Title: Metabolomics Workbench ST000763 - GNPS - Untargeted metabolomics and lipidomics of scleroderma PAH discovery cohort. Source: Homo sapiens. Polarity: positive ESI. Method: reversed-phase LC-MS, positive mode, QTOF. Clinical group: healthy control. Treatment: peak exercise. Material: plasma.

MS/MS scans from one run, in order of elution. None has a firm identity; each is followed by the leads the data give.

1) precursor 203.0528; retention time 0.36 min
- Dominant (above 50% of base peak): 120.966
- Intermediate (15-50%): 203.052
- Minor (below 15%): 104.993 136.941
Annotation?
Best ion formula, uncertain: C7H8N4NaO2+. This ion alone may not settle the call.

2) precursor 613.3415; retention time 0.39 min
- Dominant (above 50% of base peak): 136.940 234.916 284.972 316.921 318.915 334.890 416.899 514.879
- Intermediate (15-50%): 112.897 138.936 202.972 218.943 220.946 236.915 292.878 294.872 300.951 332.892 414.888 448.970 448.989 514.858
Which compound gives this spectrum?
Best ion formula, uncertain: C26H54NaO14+. This ion alone may not settle the call.

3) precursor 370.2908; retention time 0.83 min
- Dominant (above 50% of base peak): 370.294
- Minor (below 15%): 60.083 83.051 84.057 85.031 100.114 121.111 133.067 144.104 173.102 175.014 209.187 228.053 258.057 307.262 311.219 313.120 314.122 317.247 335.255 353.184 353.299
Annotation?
Neutral losses: H2O + NH3 to 335.255, C3H9N to 311.219.

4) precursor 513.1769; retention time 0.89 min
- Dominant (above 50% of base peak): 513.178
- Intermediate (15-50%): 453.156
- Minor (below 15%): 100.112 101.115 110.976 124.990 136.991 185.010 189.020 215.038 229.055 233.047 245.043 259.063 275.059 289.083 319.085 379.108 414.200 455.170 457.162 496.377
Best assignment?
Neutral losses: C2H4O2 to 453.156. By mass alone: 100.112 C6H14N+.

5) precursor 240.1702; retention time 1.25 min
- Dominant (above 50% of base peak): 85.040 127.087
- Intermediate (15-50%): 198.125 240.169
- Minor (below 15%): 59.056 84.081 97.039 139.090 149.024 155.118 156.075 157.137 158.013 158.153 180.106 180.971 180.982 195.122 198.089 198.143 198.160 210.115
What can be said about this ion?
Tentative formulas, best first: C12H22N3O2+ (54% of fragment height). Neutral losses: C2H2O to 198.160. By mass alone: 127.087 C6H11N2O+, 97.039 C4H5N2O+, 85.040 C3H5N2O+, 84.081 C5H10N+.

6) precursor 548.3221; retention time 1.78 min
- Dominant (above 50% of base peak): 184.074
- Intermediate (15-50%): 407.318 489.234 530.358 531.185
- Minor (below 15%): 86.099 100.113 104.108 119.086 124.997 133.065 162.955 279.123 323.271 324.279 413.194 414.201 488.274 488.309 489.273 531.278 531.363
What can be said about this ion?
By mass alone: 119.086 C9H11+, 100.113 C6H14N+.

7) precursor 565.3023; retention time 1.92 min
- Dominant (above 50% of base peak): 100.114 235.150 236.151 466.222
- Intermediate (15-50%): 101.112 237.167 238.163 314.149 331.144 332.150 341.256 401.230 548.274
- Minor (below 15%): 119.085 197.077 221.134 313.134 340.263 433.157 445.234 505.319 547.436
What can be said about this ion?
Neutral losses: NH3 to 548.274.

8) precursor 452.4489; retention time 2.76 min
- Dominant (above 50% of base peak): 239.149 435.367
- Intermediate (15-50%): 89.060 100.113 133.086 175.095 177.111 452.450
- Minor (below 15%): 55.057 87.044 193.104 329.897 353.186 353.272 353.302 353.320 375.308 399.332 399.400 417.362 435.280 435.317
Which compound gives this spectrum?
By mass alone: 133.086 C6H13O3+, 89.060 C4H9O2+.

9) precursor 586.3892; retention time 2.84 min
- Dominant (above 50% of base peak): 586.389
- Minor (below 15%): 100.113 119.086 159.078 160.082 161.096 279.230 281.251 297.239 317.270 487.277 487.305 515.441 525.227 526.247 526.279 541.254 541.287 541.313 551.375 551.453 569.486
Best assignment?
By mass alone: 119.086 C9H11+, 100.113 C6H14N+.

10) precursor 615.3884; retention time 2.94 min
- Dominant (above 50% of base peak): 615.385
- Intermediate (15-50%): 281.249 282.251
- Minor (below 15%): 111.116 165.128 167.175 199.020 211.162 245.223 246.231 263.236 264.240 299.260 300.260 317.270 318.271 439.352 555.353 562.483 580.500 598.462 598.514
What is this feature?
Composition C34H56NaO8+; not identified further. This ion alone may not settle the call.

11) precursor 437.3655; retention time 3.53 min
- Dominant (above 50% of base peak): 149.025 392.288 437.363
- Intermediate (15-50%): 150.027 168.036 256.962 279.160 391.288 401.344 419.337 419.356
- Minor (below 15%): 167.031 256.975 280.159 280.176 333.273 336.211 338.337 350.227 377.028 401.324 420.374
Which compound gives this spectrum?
Neutral losses: H2O to 419.356, 2 H2O to 401.344.

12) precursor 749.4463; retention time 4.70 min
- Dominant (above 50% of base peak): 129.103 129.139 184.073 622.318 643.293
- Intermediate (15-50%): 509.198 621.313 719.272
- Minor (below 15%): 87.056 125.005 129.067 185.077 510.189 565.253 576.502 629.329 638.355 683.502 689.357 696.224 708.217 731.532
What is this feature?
By mass alone: 129.139 C7H17N2+, 129.103 C6H13N2O+, 87.056 C3H7N2O+.

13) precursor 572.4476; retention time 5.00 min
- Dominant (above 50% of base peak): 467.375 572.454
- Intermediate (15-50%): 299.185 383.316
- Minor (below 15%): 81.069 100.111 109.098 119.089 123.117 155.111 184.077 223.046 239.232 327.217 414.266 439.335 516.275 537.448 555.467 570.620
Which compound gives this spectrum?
Best ion formula, uncertain: C32H62NO7+.
Annotated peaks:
- 299.185 C16H27O5+
- 383.316 C23H43O4+
- 467.375 C28H51O5+
- 572.454 C32H62NO7+ precursor

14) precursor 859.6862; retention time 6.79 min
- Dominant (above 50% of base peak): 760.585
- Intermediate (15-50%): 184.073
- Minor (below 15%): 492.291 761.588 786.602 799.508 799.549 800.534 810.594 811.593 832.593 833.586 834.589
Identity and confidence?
C48H96N2O8P+; most likely C48H92NO8P as [M+NH4]+. No structure assigned.
Annotated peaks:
- 184.073 C5H15NO4P+
- 760.585 C42H83NO8P+ loss of C6H13N
- 786.602 C44H85NO8P+ loss of C4H11N

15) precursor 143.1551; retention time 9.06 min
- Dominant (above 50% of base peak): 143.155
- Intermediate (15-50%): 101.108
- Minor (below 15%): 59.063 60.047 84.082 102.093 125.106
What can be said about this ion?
Neutral losses: C3H6 to 101.108, C3H9N to 84.082. By mass alone: 101.108 C5H13N2+.
